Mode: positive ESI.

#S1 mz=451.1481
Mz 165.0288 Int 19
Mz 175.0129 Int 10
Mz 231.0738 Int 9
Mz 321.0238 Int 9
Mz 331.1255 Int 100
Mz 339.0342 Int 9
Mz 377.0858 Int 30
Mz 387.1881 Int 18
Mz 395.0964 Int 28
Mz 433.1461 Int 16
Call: Tentative formulas, best first: C22H24N2NaO7+, score 0.09. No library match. RT = 6.7 min

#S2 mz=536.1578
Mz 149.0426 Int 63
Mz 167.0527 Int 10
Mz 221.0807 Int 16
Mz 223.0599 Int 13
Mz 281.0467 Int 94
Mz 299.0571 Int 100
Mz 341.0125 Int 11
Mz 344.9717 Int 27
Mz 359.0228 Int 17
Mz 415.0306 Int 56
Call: Likely siloxane background ion. RT = 7.3 min

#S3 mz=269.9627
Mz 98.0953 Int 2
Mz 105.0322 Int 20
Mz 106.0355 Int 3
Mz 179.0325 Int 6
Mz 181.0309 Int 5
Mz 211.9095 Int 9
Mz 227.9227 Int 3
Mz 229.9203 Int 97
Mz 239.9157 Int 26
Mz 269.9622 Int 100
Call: Likely inorganic or metal-containing ion. RT = 7.3 min

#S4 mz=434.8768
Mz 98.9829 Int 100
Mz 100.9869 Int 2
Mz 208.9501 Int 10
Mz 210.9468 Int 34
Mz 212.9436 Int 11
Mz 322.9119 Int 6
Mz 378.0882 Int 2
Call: Likely inorganic or metal-containing ion. RT = 7.4 min

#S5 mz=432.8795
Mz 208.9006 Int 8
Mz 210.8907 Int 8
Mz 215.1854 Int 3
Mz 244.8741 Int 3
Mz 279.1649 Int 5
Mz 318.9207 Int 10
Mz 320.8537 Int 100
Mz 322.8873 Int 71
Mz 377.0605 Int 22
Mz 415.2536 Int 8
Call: Likely inorganic or metal-containing ion. This scan alone may not settle the call. RT = 7.6 min

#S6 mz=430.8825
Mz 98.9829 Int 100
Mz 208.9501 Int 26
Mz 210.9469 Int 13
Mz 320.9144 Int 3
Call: Likely inorganic or metal-containing ion. RT = 7.7 min

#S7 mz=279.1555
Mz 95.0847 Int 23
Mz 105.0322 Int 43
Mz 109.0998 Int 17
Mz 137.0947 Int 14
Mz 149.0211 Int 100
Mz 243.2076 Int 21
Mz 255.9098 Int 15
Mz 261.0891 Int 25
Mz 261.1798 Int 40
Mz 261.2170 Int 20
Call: By mass alone: 95.0847 C7H11+. No confident formula. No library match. RT = 7.8 min

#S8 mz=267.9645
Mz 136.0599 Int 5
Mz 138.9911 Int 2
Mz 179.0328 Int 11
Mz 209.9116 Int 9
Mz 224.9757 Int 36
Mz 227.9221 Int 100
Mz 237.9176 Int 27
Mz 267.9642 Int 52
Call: Likely inorganic or metal-containing ion. RT = 8.1 min

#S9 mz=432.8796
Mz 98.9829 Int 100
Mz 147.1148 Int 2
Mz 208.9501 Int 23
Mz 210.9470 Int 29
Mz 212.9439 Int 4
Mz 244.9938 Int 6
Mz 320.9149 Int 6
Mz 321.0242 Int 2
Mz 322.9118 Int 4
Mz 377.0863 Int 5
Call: Likely inorganic or metal-containing ion. RT = 8.8 min

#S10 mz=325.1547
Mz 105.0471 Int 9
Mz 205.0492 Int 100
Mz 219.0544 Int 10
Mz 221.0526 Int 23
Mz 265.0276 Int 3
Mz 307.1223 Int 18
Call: Best ion formula, uncertain: C19H21N2O3+. This scan alone may not settle the call. Much of the strong signal is not assigned to this ion. RT = 9.5 min

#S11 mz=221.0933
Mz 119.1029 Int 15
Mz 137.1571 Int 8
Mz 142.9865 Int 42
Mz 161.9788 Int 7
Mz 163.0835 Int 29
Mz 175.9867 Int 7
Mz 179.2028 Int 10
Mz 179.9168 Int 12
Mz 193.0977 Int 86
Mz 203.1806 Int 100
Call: Mass differences fit CO to 193.0977. No confident formula. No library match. RT = 9.8 min

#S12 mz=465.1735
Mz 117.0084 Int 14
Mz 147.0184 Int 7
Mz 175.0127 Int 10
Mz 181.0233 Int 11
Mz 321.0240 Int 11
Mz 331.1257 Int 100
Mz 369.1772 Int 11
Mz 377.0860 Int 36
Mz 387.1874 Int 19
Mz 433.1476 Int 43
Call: Probably not a sample metabolite as such: calcium adduct ion, CaC15H34N2O10Na+. RT = 9.9 min

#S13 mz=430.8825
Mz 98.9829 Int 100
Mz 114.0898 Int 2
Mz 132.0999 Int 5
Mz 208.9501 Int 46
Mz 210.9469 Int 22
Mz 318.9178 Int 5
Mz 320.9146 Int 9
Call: Likely inorganic or metal-containing ion. RT = 10.0 min

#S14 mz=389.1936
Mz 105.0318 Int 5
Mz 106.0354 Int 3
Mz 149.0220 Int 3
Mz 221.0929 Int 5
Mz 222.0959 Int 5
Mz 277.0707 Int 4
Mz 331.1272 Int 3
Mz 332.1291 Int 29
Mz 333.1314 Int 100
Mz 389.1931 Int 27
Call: Best ion formula, uncertain: C20H30NaO6+. RT = 10.3 min.
Assigned peaks: 105.0318 C5H6NaO+ | 333.1314 C16H22NaO6+ loss of C4H8 | 389.1931 C20H30NaO6+ (precursor)

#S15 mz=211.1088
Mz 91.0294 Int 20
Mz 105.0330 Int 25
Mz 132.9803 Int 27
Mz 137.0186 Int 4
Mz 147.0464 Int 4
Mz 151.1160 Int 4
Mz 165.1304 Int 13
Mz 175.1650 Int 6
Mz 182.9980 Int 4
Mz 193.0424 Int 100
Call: Best ion formula, uncertain: C8H20O4P+. This scan alone may not settle the call. Much of the strong signal is not assigned to this ion. RT = 10.4 min

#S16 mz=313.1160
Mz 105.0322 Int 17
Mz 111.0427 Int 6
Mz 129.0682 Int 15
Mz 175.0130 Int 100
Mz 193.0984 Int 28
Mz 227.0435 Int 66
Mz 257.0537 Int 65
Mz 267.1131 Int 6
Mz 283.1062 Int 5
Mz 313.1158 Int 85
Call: Mass differences fit C4H8 to 257.0537. Tentative formulas, best first: C15H18N2NaO4+, score 0.20. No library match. RT = 10.6 min

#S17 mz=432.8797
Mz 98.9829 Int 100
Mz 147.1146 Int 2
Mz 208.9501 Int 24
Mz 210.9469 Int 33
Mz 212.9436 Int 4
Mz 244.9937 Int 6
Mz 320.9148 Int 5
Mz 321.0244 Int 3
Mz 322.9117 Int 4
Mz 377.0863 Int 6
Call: Likely inorganic or metal-containing ion. RT = 11.0 min

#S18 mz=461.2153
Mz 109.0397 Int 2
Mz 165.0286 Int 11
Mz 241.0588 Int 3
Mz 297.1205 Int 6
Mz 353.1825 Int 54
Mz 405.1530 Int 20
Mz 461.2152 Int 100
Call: Mass differences fit C4H8 to 405.1530. Tentative formulas, best first: C19H34N4O7P+, score 0.14. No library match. RT = 11.6 min

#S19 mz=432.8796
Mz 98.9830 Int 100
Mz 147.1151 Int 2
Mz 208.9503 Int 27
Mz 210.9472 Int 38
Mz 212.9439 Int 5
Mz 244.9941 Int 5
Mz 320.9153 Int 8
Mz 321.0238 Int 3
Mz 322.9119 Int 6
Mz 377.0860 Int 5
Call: Likely inorganic or metal-containing ion. RT = 12.1 min

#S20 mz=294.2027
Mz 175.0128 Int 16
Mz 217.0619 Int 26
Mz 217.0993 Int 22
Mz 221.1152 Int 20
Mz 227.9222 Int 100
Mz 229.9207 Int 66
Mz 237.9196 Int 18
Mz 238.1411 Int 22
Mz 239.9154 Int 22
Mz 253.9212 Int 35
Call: Mass differences fit C4H8 to 238.1411. No confident formula. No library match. RT = 12.4 min

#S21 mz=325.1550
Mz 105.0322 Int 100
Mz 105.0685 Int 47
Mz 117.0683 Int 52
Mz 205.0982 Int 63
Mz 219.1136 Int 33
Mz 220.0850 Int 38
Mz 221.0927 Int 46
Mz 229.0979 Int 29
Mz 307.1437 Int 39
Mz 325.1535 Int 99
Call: Mass differences fit H2O to 307.1437. No confident formula. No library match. RT = 12.9 min

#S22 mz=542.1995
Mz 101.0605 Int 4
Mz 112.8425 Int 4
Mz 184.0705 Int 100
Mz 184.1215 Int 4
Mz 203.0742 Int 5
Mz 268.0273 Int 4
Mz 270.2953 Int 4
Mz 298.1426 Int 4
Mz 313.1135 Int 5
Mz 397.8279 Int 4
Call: Tentative formulas, best first: C26H33NNaO10+, score 0.14. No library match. RT = 13.1 min

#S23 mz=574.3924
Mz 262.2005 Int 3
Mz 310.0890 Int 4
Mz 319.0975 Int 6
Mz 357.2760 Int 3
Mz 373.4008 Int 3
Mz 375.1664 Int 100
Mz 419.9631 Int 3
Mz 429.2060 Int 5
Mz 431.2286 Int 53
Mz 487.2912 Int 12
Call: Tentative formulas, best first: C30H56NO9+, score 0.10. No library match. RT = 14.6 min

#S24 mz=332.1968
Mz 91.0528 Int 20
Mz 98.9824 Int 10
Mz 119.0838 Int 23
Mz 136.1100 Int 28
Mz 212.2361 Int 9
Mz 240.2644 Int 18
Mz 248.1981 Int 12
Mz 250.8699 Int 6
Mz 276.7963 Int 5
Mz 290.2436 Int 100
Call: Best ion formula, uncertain: C18H26N3O3+. The call may need more than this one scan. RT = 15.2 min

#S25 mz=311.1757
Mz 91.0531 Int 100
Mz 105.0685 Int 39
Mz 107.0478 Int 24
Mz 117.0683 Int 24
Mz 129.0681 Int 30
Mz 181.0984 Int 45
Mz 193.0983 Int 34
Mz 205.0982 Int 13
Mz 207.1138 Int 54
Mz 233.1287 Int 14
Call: Best ion formula, uncertain: C19H23N2O2+. This scan alone may not settle the call. RT = 16.5 min

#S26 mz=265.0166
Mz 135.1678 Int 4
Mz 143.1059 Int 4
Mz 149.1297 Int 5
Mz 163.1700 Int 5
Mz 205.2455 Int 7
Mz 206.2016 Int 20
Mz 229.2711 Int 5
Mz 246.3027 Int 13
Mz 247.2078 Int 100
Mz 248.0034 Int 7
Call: Likely inorganic or metal-containing ion. This scan alone may not settle the call. RT = 17.2 min

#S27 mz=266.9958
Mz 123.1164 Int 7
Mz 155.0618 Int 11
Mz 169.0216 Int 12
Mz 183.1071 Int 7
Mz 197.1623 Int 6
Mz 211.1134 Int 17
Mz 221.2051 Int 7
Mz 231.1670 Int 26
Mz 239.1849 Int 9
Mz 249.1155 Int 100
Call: No confident formula. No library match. RT = 17.2 min

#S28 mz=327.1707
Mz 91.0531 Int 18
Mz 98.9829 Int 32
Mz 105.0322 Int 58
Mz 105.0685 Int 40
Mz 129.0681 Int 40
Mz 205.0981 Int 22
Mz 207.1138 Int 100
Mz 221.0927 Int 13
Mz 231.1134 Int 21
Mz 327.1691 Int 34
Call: Best ion formula, uncertain: C19H23N2O3+. This scan alone may not settle the call. RT = 17.3 min

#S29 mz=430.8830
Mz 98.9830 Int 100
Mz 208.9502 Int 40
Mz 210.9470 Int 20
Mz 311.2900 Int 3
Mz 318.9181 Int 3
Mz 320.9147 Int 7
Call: Likely inorganic or metal-containing ion. RT = 17.7 min

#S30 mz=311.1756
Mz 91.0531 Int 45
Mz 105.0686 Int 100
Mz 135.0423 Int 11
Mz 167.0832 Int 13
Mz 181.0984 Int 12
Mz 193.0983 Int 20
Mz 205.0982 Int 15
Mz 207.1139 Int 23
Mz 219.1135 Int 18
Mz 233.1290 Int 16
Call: Best ion formula, uncertain: C19H23N2O2+. This scan alone may not settle the call. RT = 18.2 min

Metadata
Organism: Homo sapiens
Mass spectrometer: LTQ Orbitrap Velos
Sample metadata: method: lipidomics LC-MS/MS, positive mode, C18 column, LTQ Orbitrap Velos; extract: MPLEx chloroform/methanol, organic phase (lipids); treatment: mock infection; time: 24 h; strain: Calu-3; material: cultured lung cells, lipid extract
Dataset: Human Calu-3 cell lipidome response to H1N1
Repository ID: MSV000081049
